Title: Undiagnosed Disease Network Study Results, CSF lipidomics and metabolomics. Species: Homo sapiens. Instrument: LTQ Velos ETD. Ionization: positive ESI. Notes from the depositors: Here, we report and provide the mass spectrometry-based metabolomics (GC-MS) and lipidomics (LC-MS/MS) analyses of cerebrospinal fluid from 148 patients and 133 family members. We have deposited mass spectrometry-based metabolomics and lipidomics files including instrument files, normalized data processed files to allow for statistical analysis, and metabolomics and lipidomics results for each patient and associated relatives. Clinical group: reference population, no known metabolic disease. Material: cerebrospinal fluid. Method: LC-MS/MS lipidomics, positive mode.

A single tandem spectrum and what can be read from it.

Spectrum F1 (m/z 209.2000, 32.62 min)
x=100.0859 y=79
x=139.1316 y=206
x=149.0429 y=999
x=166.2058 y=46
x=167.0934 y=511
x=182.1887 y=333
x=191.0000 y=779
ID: Likely siloxane background ion. A better scan would help confirm this.
